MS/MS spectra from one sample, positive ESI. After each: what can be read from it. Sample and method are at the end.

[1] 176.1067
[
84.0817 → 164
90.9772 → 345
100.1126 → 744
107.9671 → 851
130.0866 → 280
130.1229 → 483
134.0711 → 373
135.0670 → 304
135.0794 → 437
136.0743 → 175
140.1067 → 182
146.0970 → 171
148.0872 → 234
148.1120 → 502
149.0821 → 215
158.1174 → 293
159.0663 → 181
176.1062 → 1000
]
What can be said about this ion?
Ion formula probably C11H14NO+. This ion alone may not settle the call. It comes off at 0.3 min.

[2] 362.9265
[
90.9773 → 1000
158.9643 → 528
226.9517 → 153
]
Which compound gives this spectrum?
Probably not a sample metabolite as such: salt cluster ion, C5H5O10Na6+. (p = 0.94). It comes off at 0.3 min.

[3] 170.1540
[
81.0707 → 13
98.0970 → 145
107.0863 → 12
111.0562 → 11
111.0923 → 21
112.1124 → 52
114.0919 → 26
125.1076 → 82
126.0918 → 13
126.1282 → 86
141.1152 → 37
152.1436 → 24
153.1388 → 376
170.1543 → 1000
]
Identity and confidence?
C10H20NO+; most likely C10H19NO as [M+H]+. No structure assigned. It comes off at 0.3 min.

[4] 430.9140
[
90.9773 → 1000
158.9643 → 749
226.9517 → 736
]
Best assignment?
Probably not a sample metabolite as such: salt cluster ion, C6H6O12Na7+. (p = 0.84). It comes off at 0.4 min.

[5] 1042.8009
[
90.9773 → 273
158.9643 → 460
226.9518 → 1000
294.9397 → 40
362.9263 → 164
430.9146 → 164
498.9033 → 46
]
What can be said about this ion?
Probably not a sample metabolite as such: salt cluster ion, C15H11O26F6Na14+. (p = 0.90). It comes off at 0.4 min.

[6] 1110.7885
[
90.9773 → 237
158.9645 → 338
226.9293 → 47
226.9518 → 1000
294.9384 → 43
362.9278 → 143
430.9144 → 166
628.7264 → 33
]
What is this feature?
Probably not a sample metabolite as such: salt cluster ion, C16H12O28F6Na15+. (p = 0.89). It comes off at 0.4 min.

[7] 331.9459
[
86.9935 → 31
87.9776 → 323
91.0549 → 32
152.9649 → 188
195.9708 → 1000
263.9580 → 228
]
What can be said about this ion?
Likely inorganic or metal-containing ion. (p = 0.80). It comes off at 0.4 min.

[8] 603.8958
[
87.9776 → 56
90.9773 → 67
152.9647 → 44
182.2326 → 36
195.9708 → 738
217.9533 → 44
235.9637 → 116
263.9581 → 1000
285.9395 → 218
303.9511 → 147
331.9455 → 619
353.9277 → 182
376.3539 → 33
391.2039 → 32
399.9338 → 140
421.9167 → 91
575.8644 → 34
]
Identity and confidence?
Likely inorganic or metal-containing ion. (p = 0.80). It comes off at 0.4 min.

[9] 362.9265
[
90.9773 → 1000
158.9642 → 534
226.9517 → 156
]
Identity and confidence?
Probably not a sample metabolite as such: salt cluster ion, C5H5O10Na6+. (p = 0.94). It comes off at 0.4 min.

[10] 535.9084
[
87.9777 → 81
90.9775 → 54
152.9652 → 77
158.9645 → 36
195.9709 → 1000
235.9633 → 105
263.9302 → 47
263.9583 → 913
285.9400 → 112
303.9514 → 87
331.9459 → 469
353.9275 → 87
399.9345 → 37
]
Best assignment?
Likely inorganic or metal-containing ion. (p = 0.80). It comes off at 0.4 min.

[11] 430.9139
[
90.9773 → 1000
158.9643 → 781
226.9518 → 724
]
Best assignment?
Probably not a sample metabolite as such: salt cluster ion, C6H6O12Na7+. (p = 0.84). It comes off at 0.5 min.

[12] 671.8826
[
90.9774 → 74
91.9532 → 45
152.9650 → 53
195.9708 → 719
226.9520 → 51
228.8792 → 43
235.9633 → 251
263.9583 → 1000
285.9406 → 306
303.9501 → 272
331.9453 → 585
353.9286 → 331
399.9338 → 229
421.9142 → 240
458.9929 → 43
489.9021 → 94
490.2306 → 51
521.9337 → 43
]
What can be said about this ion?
Likely inorganic or metal-containing ion. (p = 0.80). It comes off at 0.5 min.

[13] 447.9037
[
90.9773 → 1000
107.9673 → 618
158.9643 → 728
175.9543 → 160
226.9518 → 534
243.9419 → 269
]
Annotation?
Likely inorganic or metal-containing ion. (p = 0.80). It comes off at 0.5 min.

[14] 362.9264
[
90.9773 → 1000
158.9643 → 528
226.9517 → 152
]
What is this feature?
Probably not a sample metabolite as such: salt cluster ion, C5H5O10Na6+. (p = 0.94). It comes off at 0.5 min.

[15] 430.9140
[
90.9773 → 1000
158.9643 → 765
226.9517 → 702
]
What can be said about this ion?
Probably not a sample metabolite as such: salt cluster ion, C6H6O12Na7+. (p = 0.84). It comes off at 0.6 min.

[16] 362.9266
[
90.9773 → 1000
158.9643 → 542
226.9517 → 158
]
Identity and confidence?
Probably not a sample metabolite as such: salt cluster ion, C5H5O10Na6+. (p = 0.94). It comes off at 0.6 min.

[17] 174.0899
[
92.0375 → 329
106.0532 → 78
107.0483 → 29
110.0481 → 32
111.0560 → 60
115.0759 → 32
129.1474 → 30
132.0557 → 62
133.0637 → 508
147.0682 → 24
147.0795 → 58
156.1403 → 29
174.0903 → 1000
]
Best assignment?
Mass differences fit HCN to 147.0795. It comes off at 0.6 min.

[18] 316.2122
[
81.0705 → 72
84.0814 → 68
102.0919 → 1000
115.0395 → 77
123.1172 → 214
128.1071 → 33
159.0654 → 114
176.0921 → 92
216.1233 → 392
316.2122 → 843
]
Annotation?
Tentatively COC(=O)CCC(=O)OCCN1C(C)(C)CC(O)CC1(C)C (C16H29NO5, [M+H]+). Likely class: Fatty Acyls. (p = 0.62). It comes off at 0.6 min.
Ranked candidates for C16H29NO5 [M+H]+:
  0.62 COC(=O)CCC(=O)OCCN1C(C)(C)CC(O)CC1(C)C
  0.07 C=C(CC(=O)OC)OOCCN1C(C)(C)CC(O)CC1(C)C
  0.05 COC(=O)CCC(=O)OCCN1C(C)(C)CCC(O)C1(C)C
  0.26 none of these
Annotated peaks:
  81.0705 C6H9+
  84.0814 C5H10N+
  102.0919 C5H12NO+
  115.0395 C5H7O3+
  123.1172 C9H15+
  159.0654 C7H11O4+
  176.0921 C7H14NO4+
  216.1233 C10H18NO4+
  316.2122 precursor

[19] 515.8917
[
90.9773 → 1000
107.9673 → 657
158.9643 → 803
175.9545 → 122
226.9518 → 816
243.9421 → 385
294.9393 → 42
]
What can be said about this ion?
Likely inorganic or metal-containing ion. (p = 0.80). It comes off at 0.7 min.

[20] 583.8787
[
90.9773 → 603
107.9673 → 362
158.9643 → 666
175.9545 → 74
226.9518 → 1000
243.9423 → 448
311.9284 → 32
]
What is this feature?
Likely inorganic or metal-containing ion. (p = 0.80). It comes off at 0.7 min.

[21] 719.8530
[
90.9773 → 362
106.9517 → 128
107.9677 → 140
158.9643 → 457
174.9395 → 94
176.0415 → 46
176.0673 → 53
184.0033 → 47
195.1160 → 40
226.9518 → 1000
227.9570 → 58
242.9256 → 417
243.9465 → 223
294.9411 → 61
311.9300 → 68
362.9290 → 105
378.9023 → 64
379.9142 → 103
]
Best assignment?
Probably not a sample metabolite as such: salt cluster ion, C9H9NO21Na11+. (p = 0.83). It comes off at 0.7 min.

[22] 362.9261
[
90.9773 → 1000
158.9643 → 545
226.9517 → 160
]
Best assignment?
Probably not a sample metabolite as such: salt cluster ion, C5H5O10Na6+. (p = 0.94). It comes off at 0.7 min.

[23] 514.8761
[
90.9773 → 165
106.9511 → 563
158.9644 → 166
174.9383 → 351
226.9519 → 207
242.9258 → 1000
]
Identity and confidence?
Likely inorganic or metal-containing ion. (p = 0.80). It comes off at 0.7 min.

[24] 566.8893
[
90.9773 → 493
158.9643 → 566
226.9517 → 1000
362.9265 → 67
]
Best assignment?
Likely inorganic or metal-containing ion. (p = 0.80). It comes off at 0.7 min.

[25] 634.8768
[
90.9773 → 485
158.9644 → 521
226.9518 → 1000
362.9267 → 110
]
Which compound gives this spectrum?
Likely inorganic or metal-containing ion. (p = 0.80). It comes off at 0.7 min.

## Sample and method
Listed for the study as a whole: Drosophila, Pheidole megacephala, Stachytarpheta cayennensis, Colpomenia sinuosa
Instrument: Q Exactive
Latitude and longitude as deposited: 21.64 N, 158.07 W
Material: insect
Method: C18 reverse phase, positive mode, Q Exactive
Extract: methanol-water (4:1)
Title: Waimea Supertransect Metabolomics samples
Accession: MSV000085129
